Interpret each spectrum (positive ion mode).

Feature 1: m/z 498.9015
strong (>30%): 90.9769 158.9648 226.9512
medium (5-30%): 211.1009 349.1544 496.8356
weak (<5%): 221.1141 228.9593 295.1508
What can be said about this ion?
Probably not a sample metabolite as such: salt cluster ion, C7H3O10F6Na6+. (p = 0.96). It comes off at 12.4 min.

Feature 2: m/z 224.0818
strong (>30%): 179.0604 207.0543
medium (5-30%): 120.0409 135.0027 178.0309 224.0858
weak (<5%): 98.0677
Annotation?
Neutral losses: NH3 to 207.0543, CH3NO to 179.0604. Likely phenazine-1-carboxamide, NC(=O)c1cccc2nc3ccccc3nc12 (C13H9N3O, [M+H]+). (p = 0.89). It comes off at 4.0 min.
Possible structures for C13H9N3O [M+H]+ (probability): 89% phenazine-1-carboxamide, NC(=O)c1cccc2nc3ccccc3nc12; 11% something else

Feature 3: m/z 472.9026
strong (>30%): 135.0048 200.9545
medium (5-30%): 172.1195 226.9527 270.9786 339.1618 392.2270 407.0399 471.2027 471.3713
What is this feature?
Reads as inorganic or metal-containing ion. (p = 0.80). It comes off at 11.4 min.

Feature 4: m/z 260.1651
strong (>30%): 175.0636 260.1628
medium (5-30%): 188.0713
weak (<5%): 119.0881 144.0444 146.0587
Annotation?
The ion is C16H22NO2+. It comes off at 9.1 min.

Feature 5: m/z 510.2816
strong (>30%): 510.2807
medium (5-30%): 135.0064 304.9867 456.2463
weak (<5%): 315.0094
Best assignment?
Best ion formula, uncertain: C28H41NNaO6+. This ion alone may not settle the call. It comes off at 4.8 min.

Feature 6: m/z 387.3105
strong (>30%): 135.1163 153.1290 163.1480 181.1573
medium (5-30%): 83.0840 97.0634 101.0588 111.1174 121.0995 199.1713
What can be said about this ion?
Low-mass fragments fit 163.1480 C12H19+, 135.1163 C10H15+. No confident formula. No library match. It comes off at 7.4 min.

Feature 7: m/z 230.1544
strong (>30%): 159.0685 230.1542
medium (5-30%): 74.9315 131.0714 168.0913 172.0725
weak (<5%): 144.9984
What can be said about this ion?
Ion C15H20NO+, likely [M+H]+ of C15H19NO; structure open. (p = 0.79). It comes off at 4.7 min.
Possible structures for C15H19NO [M+H]+ (probability): 14% 2-hexyl-1H-quinolin-4-one, CCCCCCc1cc(=O)c2ccccc2[nH]1 (in silico); 3% CC(C)CCCc1cc(=O)c2ccccc2[nH]1 (in silico); 83% something else

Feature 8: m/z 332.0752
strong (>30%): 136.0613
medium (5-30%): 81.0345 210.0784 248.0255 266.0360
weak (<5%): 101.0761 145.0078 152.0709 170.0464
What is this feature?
[M+H]+ of C10H14N5O6P; a weak lead is Deoxyadenosine monophosphate, Nc1ncnc2c1ncn2C1CC(O)C(COP(=O)(O)O)O1 or something close to it. (p = 0.60). It comes off at 0.4 min.
Possible structures for C10H14N5O6P [M+H]+ (probability): 33% Deoxyadenosine monophosphate, Nc1ncnc2c1ncn2C1CC(O)C(COP(=O)(O)O)O1; 5% Nc1ncnc2c1ncn2C1CC(OP(=O)(O)O)C(CO)O1; 4% Nc1ncc2ncn(C3CC(O)C(COP(=O)(O)O)O3)c2n1; 3% Nc1ncnc2c1ncn2C1OC(COP(=O)(O)O)CC1O; 3% oxetanocin A 4-(dihydrogen phosphate), Nc1ncnc2c1ncn2C1OC(COP(=O)(O)O)C1CO; 52% something else

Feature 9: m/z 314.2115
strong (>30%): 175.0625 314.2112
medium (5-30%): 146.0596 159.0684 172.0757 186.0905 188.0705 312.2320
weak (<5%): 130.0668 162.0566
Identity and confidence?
Ion C20H28NO2+, likely [M+H]+ of C20H27NO2; structure open. (p = 0.88). It comes off at 6.9 min.
Possible structures for C20H27NO2 [M+H]+ (probability): 27% 1-hydroxy-2-[(Z)-undec-4-enyl]quinolin-4-one, CCCCCCC=CCCCc1cc(=O)c2ccccc2n1O; 4% 1-methoxy-3-methyl-2-[(E)-non-2-enyl]quinolin-4-one, CCCCCCC=CCc1c(C)c(=O)c2ccccc2n1OC; 69% something else

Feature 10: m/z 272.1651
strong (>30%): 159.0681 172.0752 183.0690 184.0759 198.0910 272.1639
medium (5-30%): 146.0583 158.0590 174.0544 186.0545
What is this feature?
No confident formula. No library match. It comes off at 5.5 min.

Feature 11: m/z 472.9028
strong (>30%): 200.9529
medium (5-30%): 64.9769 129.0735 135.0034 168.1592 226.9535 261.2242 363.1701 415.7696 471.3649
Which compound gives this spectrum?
Reads as inorganic or metal-containing ion. (p = 0.80). It comes off at 9.6 min.

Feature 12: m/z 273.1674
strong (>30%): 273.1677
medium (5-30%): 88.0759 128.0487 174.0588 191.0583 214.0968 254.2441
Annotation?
Low-mass fragments fit 88.0759 C4H10NO+. No confident formula. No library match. It comes off at 10.6 min.

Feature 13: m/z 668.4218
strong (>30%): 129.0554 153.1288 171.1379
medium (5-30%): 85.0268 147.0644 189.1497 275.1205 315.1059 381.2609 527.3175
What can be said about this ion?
Best ion formula, uncertain: C32H62NO13+. This ion alone may not settle the call. It comes off at 6.8 min.

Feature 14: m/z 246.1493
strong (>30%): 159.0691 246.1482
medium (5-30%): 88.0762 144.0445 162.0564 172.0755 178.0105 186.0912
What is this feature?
Ion C15H20NO2+, likely [M+H]+ of C15H19NO2; structure open. (p = 0.95). It comes off at 4.8 min.
Possible structures for C15H19NO2 [M+H]+ (probability): 15% 2-hexyl-1-hydroxyquinolin-4-one, CCCCCCc1cc(=O)c2ccccc2n1O; 85% something else

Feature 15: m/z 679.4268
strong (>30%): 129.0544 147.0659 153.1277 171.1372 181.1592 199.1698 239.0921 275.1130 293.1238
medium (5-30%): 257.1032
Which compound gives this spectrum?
The ion is C34H63O13+. It comes off at 7.4 min.

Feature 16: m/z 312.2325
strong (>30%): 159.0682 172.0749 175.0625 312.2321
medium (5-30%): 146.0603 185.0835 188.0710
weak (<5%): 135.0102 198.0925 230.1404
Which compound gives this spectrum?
Best ion formula, uncertain: C21H30NO+. (p = 0.53). It comes off at 6.9 min.
Possible structures for C21H29NO [M+H]+ (probability): 15% 2-(3'-(2'-hexylcyclopropyl)propyl)-4-hydroxyquinoline, CCCCCCC1CC1CCCc1cc(=O)c2ccccc2[nH]1; 6% CCCCCCC=CCCCCc1cc(=O)c2ccccc2[nH]1 (in silico); 79% something else

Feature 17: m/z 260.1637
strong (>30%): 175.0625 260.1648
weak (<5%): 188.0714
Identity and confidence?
Ion C16H22NO2+, likely [M+H]+ of C16H21NO2; structure open. (p = 1.00). It comes off at 10.5 min.
Possible structures for C16H21NO2 [M+H]+ (probability): 47% 2-heptyl-3-hydroxy-4(1H)-Quinolone, CCCCCCCc1nc2ccccc2c(O)c1O; 6% 2-heptan-2-yl-3-hydroxy-1H-quinolin-4-one, CCCCCC(C)c1[nH]c2ccccc2c(=O)c1O; 47% something else

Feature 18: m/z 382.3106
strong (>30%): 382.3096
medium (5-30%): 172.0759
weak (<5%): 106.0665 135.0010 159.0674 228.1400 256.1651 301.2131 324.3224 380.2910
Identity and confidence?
Ranked ion formulas (unconfirmed): C26H40NO+, score 0.77. Top candidate: [M+H]+ of C26H39NO. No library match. It comes off at 8.9 min.

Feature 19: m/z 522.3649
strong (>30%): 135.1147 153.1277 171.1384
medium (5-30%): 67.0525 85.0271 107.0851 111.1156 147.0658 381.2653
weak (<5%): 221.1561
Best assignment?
[M+NH4]+ of C26H48O9; a weak lead is Rha-C10-C10, CCCCCCCC(CC(=O)O)OC(=O)CC(CCCCCCC)OC1OC(C)C(O)C(O)C1O or something close to it. Class: Fatty Acyls. This ion alone may not settle the call. (p = 0.68). It comes off at 7.3 min.

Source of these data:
Organism or sample type: Pseudomonas aeruginosa
Instrument: impact HD
Study design: Seven Pseudomonas aeruginosa strains (two lab strains and five cystic fibrosis clinical isolates) were grown in an artificial sputum medium (dialyzed mucin SCFM2) for 48 h. Extracts were profiled by LC-MS/MS to compare secondary metabolite production between strains.
Preparation in this study: Cultures in SCFM2 at 37 C for 48 h, extracted with ethyl acetate/methanol, dried, resuspended in methanol. Kinetex C18 UPLC, water-acetonitrile gradient with formic acid, Bruker Maxis II qTOF, positive ion data-dependent MS/MS.
Material: culture in artificial sputum medium
Time: 48 h
Medium: dialyzed mucin SCFM2 artificial sputum medium
Strain: PAO1
Title: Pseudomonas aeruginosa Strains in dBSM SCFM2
